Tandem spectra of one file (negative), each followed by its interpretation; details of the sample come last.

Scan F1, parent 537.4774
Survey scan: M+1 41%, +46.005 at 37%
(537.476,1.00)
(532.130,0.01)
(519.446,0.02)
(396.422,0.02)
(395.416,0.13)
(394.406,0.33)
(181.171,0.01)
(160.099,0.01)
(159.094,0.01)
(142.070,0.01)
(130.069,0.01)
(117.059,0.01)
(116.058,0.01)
[M-H]- of C36H62N2O; a weak lead is N-Cerotoyltryptamine, CCCCCCCCCCCCCCCCCCCCCCCCCC(=O)NCCc1c[nH]c2ccccc12 or something close to it. Class: Indoles and derivatives. Estimated probability 0.64. It comes off at 4.9 min. CE 20.
Assigned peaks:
  394.406 = C26H52NO-
  537.476 = C36H61N2O- (precursor)
Chance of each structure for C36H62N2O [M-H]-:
  N-Cerotoyltryptamine, CCCCCCCCCCCCCCCCCCCCCCCCCC(=O)NCCc1c[nH]c2ccccc12: 0.64
  none of these: 0.36

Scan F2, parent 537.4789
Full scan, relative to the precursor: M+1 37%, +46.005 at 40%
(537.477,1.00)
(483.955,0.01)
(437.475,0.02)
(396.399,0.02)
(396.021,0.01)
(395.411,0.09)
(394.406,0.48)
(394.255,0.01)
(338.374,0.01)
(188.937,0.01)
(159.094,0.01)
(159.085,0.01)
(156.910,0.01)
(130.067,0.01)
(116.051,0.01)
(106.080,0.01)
[M-H]- of C36H62N2O; a weak lead is N-Cerotoyltryptamine, CCCCCCCCCCCCCCCCCCCCCCCCCC(=O)NCCc1c[nH]c2ccccc12 or something close to it. Class: Indoles and derivatives. Estimated probability 0.56. It comes off at 4.9 min. CE 20.
Assigned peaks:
  394.406 = C26H52NO-
  537.477 = C36H61N2O- (precursor)
Chance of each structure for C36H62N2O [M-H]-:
  N-Cerotoyltryptamine, CCCCCCCCCCCCCCCCCCCCCCCCCC(=O)NCCc1c[nH]c2ccccc12: 0.56
  none of these: 0.44

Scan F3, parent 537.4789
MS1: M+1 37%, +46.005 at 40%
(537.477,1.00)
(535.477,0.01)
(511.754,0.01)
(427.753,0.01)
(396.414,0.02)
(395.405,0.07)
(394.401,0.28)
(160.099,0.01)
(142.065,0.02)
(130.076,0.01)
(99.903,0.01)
[M-H]- of C36H62N2O; a weak lead is N-Cerotoyltryptamine, CCCCCCCCCCCCCCCCCCCCCCCCCC(=O)NCCc1c[nH]c2ccccc12 or something close to it. Class: Indoles and derivatives. Estimated probability 0.55. It comes off at 4.9 min. CE 20.
Assigned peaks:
  142.065 = C10H8N-
  394.401 = C26H52NO-
  537.477 = C36H61N2O- (precursor)
Chance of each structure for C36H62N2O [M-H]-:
  N-Cerotoyltryptamine, CCCCCCCCCCCCCCCCCCCCCCCCCC(=O)NCCc1c[nH]c2ccccc12: 0.55
  none of these: 0.45

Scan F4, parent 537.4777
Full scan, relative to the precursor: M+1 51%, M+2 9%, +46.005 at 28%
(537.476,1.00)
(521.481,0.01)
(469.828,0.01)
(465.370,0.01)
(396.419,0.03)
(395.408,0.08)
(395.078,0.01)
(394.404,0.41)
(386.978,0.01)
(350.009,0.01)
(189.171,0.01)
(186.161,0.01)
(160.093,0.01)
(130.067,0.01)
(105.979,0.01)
[M-H]- of C36H62N2O; a weak lead is N-Cerotoyltryptamine, CCCCCCCCCCCCCCCCCCCCCCCCCC(=O)NCCc1c[nH]c2ccccc12 or something close to it. Class: Indoles and derivatives. Estimated probability 0.54. It comes off at 4.9 min. CE 20.
Assigned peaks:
  394.404 = C26H52NO-
  396.419 = C26H54NO-
  537.476 = C36H61N2O- (precursor)
Chance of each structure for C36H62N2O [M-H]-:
  N-Cerotoyltryptamine, CCCCCCCCCCCCCCCCCCCCCCCCCC(=O)NCCc1c[nH]c2ccccc12: 0.54
  none of these: 0.46

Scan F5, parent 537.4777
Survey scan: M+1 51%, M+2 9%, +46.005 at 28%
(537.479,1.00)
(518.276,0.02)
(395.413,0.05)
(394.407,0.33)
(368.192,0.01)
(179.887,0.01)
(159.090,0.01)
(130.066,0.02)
[M-H]- of C36H62N2O; a weak lead is N-Cerotoyltryptamine, CCCCCCCCCCCCCCCCCCCCCCCCCC(=O)NCCc1c[nH]c2ccccc12 or something close to it. Class: Indoles and derivatives. A better scan would help confirm this. Estimated probability 0.51. It comes off at 4.9 min. CE 20.
Assigned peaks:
  130.066 = C9H8N-
  394.407 = C26H52NO-
  537.479 = C36H61N2O- (precursor)
Chance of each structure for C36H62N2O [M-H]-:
  N-Cerotoyltryptamine, CCCCCCCCCCCCCCCCCCCCCCCCCC(=O)NCCc1c[nH]c2ccccc12: 0.51
  none of these: 0.49

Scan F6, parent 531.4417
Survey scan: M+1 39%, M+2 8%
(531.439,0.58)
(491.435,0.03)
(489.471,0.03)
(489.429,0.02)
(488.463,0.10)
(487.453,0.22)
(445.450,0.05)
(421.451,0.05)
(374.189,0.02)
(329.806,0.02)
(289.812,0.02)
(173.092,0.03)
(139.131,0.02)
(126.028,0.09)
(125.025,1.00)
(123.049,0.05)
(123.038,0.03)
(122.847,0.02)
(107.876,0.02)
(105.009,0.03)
Precursor loses CO2 to 487.453. Low-mass fragments fit 125.025 C6H5O3-. Ranked ion formulas (unconfirmed): C31H63O4S-, score 0.08. It comes off at 5.0 min. CE 20.

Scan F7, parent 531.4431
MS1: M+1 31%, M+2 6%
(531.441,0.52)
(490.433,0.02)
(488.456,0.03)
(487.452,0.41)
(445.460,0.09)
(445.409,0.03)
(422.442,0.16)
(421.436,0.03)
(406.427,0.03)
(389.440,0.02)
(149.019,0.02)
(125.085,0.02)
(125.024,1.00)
Precursor loses CO2 to 487.452. Ranked ion formulas (unconfirmed): C31H63O4S-, score 0.32. It comes off at 5.0 min. CE 20.

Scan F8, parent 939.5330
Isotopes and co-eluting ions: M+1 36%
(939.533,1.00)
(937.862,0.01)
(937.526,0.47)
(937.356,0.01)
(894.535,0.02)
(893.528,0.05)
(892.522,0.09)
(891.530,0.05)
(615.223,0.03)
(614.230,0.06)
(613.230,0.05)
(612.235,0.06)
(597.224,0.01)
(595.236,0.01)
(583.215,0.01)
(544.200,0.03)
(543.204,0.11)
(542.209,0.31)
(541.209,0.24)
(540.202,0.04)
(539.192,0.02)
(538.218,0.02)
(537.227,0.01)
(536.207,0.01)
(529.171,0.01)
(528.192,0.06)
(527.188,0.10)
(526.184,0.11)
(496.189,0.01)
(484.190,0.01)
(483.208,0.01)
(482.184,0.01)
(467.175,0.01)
Precursor loses CH2O2 to 893.528, CH4S to 891.530. It comes off at 5.3 min. CE 20.

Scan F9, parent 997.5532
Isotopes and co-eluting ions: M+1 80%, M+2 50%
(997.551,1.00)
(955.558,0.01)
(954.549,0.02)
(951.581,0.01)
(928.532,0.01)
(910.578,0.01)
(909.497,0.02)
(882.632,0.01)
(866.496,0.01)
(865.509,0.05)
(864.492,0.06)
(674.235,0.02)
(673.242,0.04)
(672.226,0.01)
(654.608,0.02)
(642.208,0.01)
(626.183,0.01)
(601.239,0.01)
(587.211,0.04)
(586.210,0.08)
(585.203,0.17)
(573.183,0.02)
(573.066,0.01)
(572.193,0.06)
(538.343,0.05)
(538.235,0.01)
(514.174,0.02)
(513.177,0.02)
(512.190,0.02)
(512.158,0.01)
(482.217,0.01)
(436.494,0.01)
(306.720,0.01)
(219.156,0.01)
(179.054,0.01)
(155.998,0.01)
Precursor loses HNCO to 954.549, C5H8O4 to 865.509. It comes off at 5.4 min. CE 20.

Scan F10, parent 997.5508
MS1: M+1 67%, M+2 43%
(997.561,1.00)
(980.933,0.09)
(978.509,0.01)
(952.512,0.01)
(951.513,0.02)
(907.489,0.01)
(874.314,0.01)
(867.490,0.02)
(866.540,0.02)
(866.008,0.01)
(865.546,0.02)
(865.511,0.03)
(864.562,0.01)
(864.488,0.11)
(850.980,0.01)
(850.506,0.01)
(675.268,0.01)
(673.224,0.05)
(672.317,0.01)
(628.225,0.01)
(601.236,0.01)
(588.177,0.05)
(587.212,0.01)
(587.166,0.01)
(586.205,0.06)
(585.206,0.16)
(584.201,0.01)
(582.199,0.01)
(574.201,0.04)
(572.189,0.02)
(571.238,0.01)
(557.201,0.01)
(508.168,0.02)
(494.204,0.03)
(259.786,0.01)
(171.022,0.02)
Precursor loses C2H6O to 951.513, C5H8O4 to 865.511. It comes off at 5.4 min. CE 20.

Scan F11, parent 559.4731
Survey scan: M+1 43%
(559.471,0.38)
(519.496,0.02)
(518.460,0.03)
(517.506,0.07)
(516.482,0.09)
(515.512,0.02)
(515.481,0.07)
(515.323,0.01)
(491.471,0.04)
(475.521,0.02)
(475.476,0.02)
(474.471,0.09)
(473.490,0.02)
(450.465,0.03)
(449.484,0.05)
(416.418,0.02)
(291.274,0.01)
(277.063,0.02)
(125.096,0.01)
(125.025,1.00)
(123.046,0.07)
C36H63O4-; most likely C36H64O4 as [M-H]-. No structure assigned. A better scan would help confirm this. Estimated probability 0.72. It comes off at 5.5 min. CE 20.
Assigned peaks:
  123.046 = C7H7O2-
  125.025 = C6H5O3-
  515.481 = C35H63O2- (CO2 lost)
  559.471 = C36H63O4- (precursor)
Chance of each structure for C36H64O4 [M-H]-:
  CCCCCCCCCCCCCCCCCCCCCCCCCCCCCC(=O)c1c(O)cc(O)cc1O (in silico): 0.10
  none of these: 0.90

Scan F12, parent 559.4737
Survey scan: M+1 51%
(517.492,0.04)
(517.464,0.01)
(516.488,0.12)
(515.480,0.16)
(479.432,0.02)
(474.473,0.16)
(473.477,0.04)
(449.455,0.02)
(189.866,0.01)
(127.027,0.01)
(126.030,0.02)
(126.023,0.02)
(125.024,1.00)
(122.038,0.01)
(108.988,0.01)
C36H63O4-; most likely C36H64O4 as [M-H]-. No structure assigned. Estimated probability 0.77. It comes off at 5.5 min. CE 20.
Assigned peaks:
  125.024 = C6H5O3-
  515.480 = C35H63O2- (CO2 lost)
Chance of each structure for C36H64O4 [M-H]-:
  CCCCCCCCCCCCCCCCCCCCCCCCCCCCCC(=O)c1c(O)cc(O)cc1O (in silico): 0.12
  none of these: 0.88

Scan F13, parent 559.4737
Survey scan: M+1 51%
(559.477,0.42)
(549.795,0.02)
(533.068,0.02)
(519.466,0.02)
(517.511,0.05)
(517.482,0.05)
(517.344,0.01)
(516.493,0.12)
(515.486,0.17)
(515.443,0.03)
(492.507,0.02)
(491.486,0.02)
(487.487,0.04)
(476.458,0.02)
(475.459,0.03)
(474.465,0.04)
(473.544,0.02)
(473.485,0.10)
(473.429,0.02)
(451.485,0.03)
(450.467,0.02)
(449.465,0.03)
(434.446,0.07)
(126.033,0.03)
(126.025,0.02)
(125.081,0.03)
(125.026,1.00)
C36H63O4-; most likely C36H64O4 as [M-H]-. No structure assigned. A better scan would help confirm this. Estimated probability 0.86. It comes off at 5.5 min. CE 20.
Assigned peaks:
  125.026 = C6H5O3-
  515.486 = C35H63O2- (CO2 lost)
  559.477 = C36H63O4- (precursor)
Chance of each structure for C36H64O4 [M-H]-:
  CCCCCCCCCCCCCCCCCCCCCCCCCCCCCC(=O)c1c(O)cc(O)cc1O (in silico): 0.15
  none of these: 0.85

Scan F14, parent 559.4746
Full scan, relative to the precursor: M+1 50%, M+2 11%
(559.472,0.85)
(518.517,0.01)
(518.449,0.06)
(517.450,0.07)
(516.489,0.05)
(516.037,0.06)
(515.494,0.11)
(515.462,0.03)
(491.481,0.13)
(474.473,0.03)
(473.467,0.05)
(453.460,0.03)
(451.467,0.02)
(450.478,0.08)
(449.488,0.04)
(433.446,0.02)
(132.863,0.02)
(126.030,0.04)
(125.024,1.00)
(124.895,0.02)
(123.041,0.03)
C36H63O4-; most likely C36H64O4 as [M-H]-. No structure assigned. A better scan would help confirm this. Estimated probability 0.72. It comes off at 5.5 min. CE 20.
Assigned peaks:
  125.024 = C6H5O3-
  559.472 = C36H63O4- (precursor)
Chance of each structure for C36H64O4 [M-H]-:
  CCCCCCCCCCCCCCCCCCCCCCCCCCCCCC(=O)c1c(O)cc(O)cc1O (in silico): 0.10
  none of these: 0.90

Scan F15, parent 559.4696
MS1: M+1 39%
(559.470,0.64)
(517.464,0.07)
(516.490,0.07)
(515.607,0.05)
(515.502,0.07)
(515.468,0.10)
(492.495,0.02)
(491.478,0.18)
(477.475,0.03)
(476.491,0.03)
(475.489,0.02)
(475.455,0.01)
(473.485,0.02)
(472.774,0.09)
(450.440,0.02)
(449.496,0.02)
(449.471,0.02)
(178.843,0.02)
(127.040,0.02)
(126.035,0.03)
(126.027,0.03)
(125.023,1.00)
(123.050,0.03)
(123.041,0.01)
Best ion formula, uncertain: C36H63O4-. A better scan would help confirm this. Some main peaks are unassigned, so the spectrum may be mixed. It comes off at 5.5 min. CE 20.

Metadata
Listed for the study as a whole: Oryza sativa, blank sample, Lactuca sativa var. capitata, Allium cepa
Instrument: Waters Xevo G2 Q-Tof
This injection: organism: Arctium lappa; cultivar: Yanagawarisou; growth med: soil (promix and vermiculite); tissue: leaf, stem
Title: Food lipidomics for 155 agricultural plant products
